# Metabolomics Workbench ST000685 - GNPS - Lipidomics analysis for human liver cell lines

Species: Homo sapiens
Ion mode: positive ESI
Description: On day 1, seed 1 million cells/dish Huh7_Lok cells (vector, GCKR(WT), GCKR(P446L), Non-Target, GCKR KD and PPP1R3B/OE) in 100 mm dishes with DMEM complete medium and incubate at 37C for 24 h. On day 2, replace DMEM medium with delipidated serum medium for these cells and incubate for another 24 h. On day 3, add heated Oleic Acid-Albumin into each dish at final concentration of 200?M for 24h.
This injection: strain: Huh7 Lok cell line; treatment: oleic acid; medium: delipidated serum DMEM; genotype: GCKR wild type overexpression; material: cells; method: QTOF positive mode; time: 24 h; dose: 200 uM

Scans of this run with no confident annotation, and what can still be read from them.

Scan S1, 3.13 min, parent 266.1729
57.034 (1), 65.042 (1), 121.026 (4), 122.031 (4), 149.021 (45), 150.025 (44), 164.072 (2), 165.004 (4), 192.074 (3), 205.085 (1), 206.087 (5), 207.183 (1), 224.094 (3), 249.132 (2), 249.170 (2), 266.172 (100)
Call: Composition C13H25NNaO3+; not identified further. Another ion of the same compound would help confirm this.

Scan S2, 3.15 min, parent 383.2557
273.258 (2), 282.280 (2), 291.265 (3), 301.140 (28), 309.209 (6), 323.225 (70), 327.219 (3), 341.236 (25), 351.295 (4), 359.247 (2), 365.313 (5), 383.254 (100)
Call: Composition C20H40KO4+; not identified further. Another ion of the same compound would help confirm this.

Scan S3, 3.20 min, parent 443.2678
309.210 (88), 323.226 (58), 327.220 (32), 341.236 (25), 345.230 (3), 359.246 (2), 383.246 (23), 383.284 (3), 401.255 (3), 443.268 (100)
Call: Precursor loses C2H4O2 to 383.246. Ranked ion formulas (unconfirmed): C20H45O6P2+, score 0.41.

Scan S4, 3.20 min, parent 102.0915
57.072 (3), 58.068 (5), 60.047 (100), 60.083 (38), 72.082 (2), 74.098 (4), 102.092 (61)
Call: Tentative composition C5H12NO+.

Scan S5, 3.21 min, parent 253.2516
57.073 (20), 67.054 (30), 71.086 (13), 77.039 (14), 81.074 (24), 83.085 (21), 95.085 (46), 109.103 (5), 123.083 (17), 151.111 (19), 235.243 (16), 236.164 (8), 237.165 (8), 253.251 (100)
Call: Tentative composition C17H33O+. (p = 0.76).
Ranked candidates for C17H32O [M+H]+: 0.07 9-Cycloheptadecen-1-ol, OC1CCCCCCCC=CCCCCCCC1; 0.03 2-[(Z)-dec-2-enyl]-3-pentyloxirane, CCCCCCCC=CCC1OC1CCCCC; 0.03 heptadec-1-yn-6-ol, C#CCCCC(O)CCCCCCCCCCC; 0.87 other
Assigned peaks: 253.251 C17H33O+ (precursor); 235.243 C17H31+ (H2O lost); 95.085 C7H11+; 83.085 C6H11+; 71.086 C5H11+; 67.054 C5H7+

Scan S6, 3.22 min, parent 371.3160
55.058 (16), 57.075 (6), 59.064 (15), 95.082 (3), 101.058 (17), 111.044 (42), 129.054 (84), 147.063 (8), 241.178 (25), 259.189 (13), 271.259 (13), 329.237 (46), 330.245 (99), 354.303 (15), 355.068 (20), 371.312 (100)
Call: Composition C22H43O4+; not identified further. This scan alone may not settle the call.

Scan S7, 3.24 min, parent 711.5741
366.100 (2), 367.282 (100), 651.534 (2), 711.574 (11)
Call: A weak lead: MG 17:0, C20H40O4, [2M+Na]+. Another ion of the same compound would help confirm this. (p = 0.68)

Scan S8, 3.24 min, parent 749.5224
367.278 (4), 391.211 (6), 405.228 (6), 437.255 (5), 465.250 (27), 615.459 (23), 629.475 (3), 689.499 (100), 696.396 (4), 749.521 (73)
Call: Precursor loses C2H4O2 to 689.499. Ranked ion formulas (unconfirmed): C43H73O10+, score 0.19.

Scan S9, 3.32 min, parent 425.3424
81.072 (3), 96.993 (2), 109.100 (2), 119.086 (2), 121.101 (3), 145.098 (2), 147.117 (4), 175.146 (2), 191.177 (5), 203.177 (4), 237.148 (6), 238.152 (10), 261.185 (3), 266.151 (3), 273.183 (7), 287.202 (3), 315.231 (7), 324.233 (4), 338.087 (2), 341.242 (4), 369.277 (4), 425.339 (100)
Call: Tentative composition C29H45O2+. This scan alone may not settle the call.

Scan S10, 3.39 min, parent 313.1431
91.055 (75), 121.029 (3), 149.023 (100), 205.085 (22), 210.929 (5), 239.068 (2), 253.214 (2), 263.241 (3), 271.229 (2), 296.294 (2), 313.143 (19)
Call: [M+H]+ of C19H20O4; a weak lead is Benzyl butyl phthalate, CCCCOC(=O)c1ccccc1C(=O)OCc1ccccc1 or something close to it. Likely class: Benzene and substituted derivatives. (p = 0.50).
Ranked candidates for C19H20O4 [M+H]+: 0.50 Benzyl butyl phthalate, CCCCOC(=O)c1ccccc1C(=O)OCc1ccccc1; 0.50 other
Assigned peaks: 313.143 C19H21O4+ (precursor); 205.085 C12H13O3+; 149.023 C8H5O3+; 91.055 C7H7+

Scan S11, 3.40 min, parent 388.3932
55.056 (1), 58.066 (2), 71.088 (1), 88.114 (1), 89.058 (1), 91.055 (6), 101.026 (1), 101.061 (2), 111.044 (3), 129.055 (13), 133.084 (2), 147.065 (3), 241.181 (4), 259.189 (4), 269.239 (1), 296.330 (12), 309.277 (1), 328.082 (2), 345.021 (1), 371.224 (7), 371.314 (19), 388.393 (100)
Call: Composition C27H50N+; not identified further.

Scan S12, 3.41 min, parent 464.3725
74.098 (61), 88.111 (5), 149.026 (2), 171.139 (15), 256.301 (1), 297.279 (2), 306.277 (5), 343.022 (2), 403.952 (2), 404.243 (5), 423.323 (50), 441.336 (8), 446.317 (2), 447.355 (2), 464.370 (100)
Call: Tentative composition C28H50NO4+. This scan alone may not settle the call.

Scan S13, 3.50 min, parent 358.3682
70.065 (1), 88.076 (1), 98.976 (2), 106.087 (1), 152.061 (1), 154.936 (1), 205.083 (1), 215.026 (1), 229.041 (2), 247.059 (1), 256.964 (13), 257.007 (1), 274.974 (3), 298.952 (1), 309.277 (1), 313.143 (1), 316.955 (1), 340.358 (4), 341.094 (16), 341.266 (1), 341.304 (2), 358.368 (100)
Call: Tentative composition C22H48NO2+.

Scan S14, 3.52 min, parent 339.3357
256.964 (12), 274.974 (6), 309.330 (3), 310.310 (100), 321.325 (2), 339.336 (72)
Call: Ranked ion formulas (unconfirmed): C21H43N2O+, score 0.84. Top candidate: [M+H]+ of C21H42N2O.

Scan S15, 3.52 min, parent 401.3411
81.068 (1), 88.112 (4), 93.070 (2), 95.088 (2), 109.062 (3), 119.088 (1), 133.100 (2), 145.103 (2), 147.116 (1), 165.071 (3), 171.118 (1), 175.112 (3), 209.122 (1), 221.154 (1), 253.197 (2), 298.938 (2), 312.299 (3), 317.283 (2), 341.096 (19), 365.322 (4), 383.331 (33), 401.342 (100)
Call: Ion C27H45O2+, likely [M+H]+ of C27H44O2; structure open. Likely class: Steroids and steroid derivatives. (p = 0.84).
Ranked candidates for C27H44O2 [M+H]+: 0.27 alfacalcidol, C=C1C(=CC=C2CCCC3(C)C2CCC3C(C)CCCC(C)C)CC(O)CC1O; 0.06 7-Dehydrocholesterol 5,6-oxide, CC(C)CCCC(C)C1CCC2C3=CC4OC45CC(O)CCC5(C)C3CCC21C; 0.06 CC(C)CCCC(C)C1CCC2C3CC4=C5CC(O)CC(O4)C5(C)C3CCC12C; 0.06 CC(C)CCCC(C)C1CCC2C3CC=C4C5OC(CC5O)C4(C)C3CCC12C; 0.05 CC(C)CCCC(C)C1CCC2C3CC4=C5C(O4)C(O)CCC5(C)C3CCC12C; 0.50 other
Assigned peaks: 401.342 C27H45O2+ (precursor); 383.331 C27H43O+ (H2O lost); 365.322 C27H41+ (2 H2O lost); 317.283 C22H37O+ (C5H8O lost); 221.154 C14H21O2+; 175.112 C12H15O+; 93.070 C7H9+

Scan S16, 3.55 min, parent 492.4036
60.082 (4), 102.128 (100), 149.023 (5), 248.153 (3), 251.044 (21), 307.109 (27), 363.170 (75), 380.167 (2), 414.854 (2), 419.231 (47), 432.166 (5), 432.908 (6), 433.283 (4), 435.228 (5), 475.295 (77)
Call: Tentative composition C30H54NO4+. The call may need more than this one scan.

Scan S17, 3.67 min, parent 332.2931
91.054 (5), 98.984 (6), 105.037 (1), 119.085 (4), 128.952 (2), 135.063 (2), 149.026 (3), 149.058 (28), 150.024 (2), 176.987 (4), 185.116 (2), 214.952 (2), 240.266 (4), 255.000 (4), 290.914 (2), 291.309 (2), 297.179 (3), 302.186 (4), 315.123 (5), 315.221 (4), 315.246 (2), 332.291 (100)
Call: Tentative composition C20H39NNaO+. Another ion of the same compound would help confirm this.

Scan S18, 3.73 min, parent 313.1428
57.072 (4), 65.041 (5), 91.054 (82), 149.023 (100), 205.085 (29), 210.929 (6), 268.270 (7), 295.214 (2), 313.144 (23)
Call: [M+H]+ of C19H20O4; a weak lead is Benzyl butyl phthalate, CCCCOC(=O)c1ccccc1C(=O)OCc1ccccc1 or something close to it. Likely class: Benzene and substituted derivatives. (p = 0.50).
Ranked candidates for C19H20O4 [M+H]+: 0.50 Benzyl butyl phthalate, CCCCOC(=O)c1ccccc1C(=O)OCc1ccccc1; 0.50 other
Assigned peaks: 313.144 C19H21O4+ (precursor); 205.085 C12H13O3+; 149.023 C8H5O3+; 91.054 C7H7+

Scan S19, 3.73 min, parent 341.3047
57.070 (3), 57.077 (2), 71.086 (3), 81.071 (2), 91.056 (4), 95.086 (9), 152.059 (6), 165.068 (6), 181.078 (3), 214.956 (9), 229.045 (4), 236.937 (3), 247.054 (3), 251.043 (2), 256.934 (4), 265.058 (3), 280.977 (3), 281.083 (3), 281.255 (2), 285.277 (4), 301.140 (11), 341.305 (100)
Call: Tentative composition C21H41O3+.

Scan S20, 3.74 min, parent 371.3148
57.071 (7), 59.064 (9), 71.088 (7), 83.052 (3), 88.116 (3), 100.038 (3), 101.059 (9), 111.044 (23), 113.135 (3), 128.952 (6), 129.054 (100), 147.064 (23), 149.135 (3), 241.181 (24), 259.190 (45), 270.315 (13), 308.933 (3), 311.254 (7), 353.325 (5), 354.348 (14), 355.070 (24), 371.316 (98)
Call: [M+H]+ of C22H42O4; best candidate, uncertain: Di(2-ethylhexyl) adipate, CCCCC(CC)COC(=O)CCCCC(=O)OCC(CC)CCCC. Likely class: Fatty Acyls. This scan alone may not settle the call. (p = 0.63).
Ranked candidates for C22H42O4 [M+H]+: 0.63 Di(2-ethylhexyl) adipate, CCCCC(CC)COC(=O)CCCCC(=O)OCC(CC)CCCC; 0.08 Dioctyl adipate, CCCCCCCCOC(=O)CCCCC(=O)OCCCCCCCC; 0.29 other
Assigned peaks: 371.316 C22H43O4+ (precursor); 259.190 C14H27O4+; 129.054 C6H9O3+; 111.044 C6H7O2+; 101.059 C5H9O2+

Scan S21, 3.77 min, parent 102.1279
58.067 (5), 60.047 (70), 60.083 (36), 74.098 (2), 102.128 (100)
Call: Tentative composition C6H16N+.

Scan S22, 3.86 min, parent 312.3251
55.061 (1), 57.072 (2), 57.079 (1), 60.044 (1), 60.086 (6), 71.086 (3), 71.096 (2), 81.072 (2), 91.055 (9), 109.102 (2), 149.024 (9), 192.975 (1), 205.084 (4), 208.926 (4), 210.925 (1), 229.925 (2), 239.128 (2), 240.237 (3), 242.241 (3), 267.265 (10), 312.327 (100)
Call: Tentative composition C20H42NO+. This scan alone may not settle the call.
